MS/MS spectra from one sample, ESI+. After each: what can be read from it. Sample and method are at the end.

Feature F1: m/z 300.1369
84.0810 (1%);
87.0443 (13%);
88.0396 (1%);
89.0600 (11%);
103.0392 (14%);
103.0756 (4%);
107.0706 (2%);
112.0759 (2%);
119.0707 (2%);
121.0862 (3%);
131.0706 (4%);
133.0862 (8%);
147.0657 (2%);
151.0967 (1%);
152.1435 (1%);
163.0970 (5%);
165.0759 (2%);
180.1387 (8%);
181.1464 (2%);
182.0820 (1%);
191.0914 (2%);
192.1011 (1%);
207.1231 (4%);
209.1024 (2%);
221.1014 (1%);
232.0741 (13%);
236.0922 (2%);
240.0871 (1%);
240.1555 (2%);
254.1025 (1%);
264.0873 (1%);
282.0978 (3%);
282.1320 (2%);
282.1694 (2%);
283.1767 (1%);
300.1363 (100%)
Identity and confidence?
Mass differences fit C5H8 to 232.0741. Small ions: 152.1435 C10H18N+, 131.0706 C6H11O3+, 121.0862 C5H13O3+, 119.0707 C5H11O3+, 112.0759 C6H10NO+, 107.0706 C4H11O3+, 103.0756 C5H11O2+, 103.0392 C4H7O3+, 89.0600 C4H9O2+, 88.0396 C3H6NO2+, 87.0443 C4H7O2+, 84.0810 C5H10N+. Commonly read as 89.0600 (polyethylene glycol unit), though other structures fit. Formula candidates: C14H23NO4P+ 0.18. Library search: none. tR 2.7 min.

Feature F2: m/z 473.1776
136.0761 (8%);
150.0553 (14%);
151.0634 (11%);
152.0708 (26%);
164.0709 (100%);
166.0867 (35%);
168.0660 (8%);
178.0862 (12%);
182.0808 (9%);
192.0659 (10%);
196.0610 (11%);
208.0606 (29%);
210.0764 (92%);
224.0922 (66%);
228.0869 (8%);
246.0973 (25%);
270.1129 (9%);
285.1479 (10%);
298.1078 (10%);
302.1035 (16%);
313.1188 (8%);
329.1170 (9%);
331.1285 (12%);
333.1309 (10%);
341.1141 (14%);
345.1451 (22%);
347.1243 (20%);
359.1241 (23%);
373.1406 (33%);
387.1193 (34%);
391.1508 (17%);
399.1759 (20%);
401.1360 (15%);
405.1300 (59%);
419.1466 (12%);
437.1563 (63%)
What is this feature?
Likely calcium adduct ion: CaC16H35NO12+. Estimated probability 0.56. tR 1.2 min.

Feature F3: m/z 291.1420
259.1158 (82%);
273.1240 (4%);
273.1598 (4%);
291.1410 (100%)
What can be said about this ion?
Ion C11H24NaO7+, likely [M+Na]+ of C11H24O7; structure open. This ion alone may not settle the call. Estimated probability 0.81. tR 2.7 min.
Peaks:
259.1158 = C10H20NaO6+
291.1410 = C11H24NaO7+ (precursor)

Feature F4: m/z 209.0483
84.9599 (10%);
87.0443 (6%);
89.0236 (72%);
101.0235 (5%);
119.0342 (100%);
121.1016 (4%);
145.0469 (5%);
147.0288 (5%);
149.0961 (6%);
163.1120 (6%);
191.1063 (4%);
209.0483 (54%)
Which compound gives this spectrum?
Tentative composition C7H13O5S+. Estimated probability 0.69. tR 0.8 min.
Peaks:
87.0443 = C4H7O2+
89.0236 = C3H5O3+
101.0235 = C4H5O3+
119.0342 = C4H7O4+
147.0288 = C5H7O5+
209.0483 = C7H13O5S+ (precursor)

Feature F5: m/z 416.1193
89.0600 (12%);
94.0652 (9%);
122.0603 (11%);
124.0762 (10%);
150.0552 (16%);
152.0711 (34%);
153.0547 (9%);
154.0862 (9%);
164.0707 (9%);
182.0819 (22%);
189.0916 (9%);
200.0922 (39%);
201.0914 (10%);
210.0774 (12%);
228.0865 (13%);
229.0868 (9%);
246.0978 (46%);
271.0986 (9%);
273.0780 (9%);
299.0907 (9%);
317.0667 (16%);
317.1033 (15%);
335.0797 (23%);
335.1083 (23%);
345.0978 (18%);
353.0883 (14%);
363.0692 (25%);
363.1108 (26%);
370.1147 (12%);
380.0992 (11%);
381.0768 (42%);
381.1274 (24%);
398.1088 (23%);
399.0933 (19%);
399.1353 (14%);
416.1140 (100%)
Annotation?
Mass differences fit NH3 to 399.0933, H2O to 398.1088, 2 H2O to 380.0992, CH2O2 to 370.1147. Small ions: 154.0862 C8H12NO2+, 153.0547 C8H9O3+, 152.0711 C8H10NO2+, 124.0762 C7H10NO+, 122.0603 C7H8NO+, 94.0652 C6H8N+, 89.0600 C4H9O2+. Commonly read as 89.0600 (polyethylene glycol unit), though other structures fit. No formula scored well. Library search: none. tR 1.8 min.

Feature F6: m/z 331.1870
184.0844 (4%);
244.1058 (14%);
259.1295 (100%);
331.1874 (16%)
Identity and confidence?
Formula candidates: C15H27N2O6+ 0.73. The first would be C15H26N2O6 as [M+H]+. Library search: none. tR 2.3 min.

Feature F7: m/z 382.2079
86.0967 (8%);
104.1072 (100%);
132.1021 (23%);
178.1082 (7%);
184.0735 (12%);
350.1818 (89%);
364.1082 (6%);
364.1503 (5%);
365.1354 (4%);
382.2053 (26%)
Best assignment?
Mass differences fit CH4O to 350.1818. Formula candidates: C16H32NO9+ 0.73. Under C16H32NO9+: fragment formulas: 350.1818 C15H28NO8+, 178.1082 C7H16NO4+. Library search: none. tR 2.2 min.

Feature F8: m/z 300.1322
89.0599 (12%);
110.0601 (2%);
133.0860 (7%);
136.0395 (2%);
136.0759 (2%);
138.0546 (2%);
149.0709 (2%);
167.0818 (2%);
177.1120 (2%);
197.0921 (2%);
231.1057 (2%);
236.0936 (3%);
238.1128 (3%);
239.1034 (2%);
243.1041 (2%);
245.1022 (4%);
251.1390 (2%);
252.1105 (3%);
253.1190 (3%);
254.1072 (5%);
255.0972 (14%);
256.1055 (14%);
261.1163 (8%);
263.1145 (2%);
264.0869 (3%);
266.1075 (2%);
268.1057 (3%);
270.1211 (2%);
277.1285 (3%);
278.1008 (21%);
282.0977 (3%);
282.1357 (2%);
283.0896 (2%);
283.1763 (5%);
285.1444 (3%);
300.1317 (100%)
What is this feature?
Mass differences fit CH4O to 268.1057. Small ions: 167.0818 C8H11N2O2+, 149.0709 C8H9N2O+, 136.0759 C8H10NO+, 110.0601 C6H8NO+, 89.0599 C4H9O2+. Commonly read as 89.0599 (polyethylene glycol unit), though other structures fit. No formula scored well. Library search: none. tR 1.4 min.

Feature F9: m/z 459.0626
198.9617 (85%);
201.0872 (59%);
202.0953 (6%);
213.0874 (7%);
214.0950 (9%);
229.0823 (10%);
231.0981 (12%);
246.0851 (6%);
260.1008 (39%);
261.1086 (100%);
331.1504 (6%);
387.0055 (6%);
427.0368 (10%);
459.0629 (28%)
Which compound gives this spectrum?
Formula candidates: C18H20ClN2O8S+ 0.15. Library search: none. tR 2.9 min.

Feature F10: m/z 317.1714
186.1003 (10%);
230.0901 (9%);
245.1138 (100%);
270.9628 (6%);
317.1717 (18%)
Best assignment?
Ion C14H25N2O6+, likely [M+H]+ of C14H24N2O6; structure open. Estimated probability 0.73. tR 0.7 min.
Peaks:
245.1138 = C10H17N2O5+
317.1717 = C14H25N2O6+ (precursor)

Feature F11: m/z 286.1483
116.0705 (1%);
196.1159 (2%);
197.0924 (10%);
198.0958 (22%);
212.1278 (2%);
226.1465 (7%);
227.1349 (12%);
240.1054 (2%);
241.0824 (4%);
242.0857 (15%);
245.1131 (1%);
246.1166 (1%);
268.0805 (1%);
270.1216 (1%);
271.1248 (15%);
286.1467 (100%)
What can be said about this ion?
Composition C13H21N2O5+; not identified further. What was isolated is the M+1 isotope of that ion. tR 1.4 min.

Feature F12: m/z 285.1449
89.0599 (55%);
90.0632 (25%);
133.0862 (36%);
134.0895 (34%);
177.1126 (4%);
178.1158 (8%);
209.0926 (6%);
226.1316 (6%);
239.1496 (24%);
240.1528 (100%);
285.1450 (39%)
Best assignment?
Ion C13H21N2O5+, likely [M+H]+ of C13H20N2O5; structure open. tR 2.4 min.

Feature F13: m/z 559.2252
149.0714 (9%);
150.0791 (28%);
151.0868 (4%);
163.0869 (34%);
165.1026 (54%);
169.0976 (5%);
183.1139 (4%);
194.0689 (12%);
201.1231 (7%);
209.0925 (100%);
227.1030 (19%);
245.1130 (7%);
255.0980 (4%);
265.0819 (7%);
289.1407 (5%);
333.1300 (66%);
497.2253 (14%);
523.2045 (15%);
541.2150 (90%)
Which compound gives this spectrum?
Mass differences fit H2O to 541.2150, 2 H2O to 523.2045. Formula candidates: C23H35N4O12+ 0.73. The first would be C23H34N4O12 as [M+H]+. Under C23H35N4O12+: peaks explained: 541.2150 C23H33N4O11+, 523.2045 C23H31N4O10+, 497.2253 C22H33N4O9+, 333.1300 C13H21N2O8+, 289.1407 C12H21N2O6+, 265.0819 C12H13N2O5+, 255.0980 C11H15N2O5+, 245.1130 C10H17N2O5+, 227.1030 C10H15N2O4+, 209.0925 C10H13N2O3+, 201.1231 C9H17N2O3+, 183.1139 C9H15N2O2+, 169.0976 C8H13N2O2+, 165.1026 C9H13N2O+, 163.0869 C9H11N2O+, 151.0868 C8H11N2O+, 149.0714 C8H9N2O+. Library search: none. tR 0.8 min.

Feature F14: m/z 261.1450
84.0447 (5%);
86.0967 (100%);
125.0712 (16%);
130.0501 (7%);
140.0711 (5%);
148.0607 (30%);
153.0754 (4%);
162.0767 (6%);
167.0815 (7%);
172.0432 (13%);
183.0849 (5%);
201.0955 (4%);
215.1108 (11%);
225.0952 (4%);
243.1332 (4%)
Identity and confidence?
Tentative composition C11H21N2O5+. The call may need more than this one scan. Estimated probability 0.63. tR 1.1 min.
Peaks:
84.0447 = C4H6NO+
86.0967 = C5H12N+
125.0712 = C6H9N2O+
130.0501 = C5H8NO3+
140.0711 = C7H10NO2+
148.0607 = C5H10NO4+
153.0754 = C5H13O5+
162.0767 = C6H12NO4+
167.0815 = C8H11N2O2+

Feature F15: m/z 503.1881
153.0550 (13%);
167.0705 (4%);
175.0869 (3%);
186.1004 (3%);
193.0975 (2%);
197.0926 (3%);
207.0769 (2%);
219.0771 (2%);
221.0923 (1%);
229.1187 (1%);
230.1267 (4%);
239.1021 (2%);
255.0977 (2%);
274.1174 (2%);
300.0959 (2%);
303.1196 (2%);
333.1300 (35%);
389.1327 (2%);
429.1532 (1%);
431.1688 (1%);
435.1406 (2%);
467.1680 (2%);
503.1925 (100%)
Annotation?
Formula candidates: C21H31N2O12+ 0.82. Under C21H31N2O12+: main product ions: 467.1680 C21H27N2O10+, 435.1406 C20H23N2O9+, 333.1300 C13H21N2O8+, 303.1196 C12H19N2O7+, 255.0977 C11H15N2O5+, 229.1187 C10H17N2O4+, 221.0923 C11H13N2O3+, 219.0771 C11H11N2O3+, 207.0769 C10H11N2O3+, 197.0926 C9H13N2O3+, 193.0975 C10H13N2O2+, 175.0869 C10H11N2O+, 167.0705 C9H11O3+, 153.0550 C8H9O3+. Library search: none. tR 1.0 min.

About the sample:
Source given for the study: environmental samples
Acquired on: Q Exactive
Material: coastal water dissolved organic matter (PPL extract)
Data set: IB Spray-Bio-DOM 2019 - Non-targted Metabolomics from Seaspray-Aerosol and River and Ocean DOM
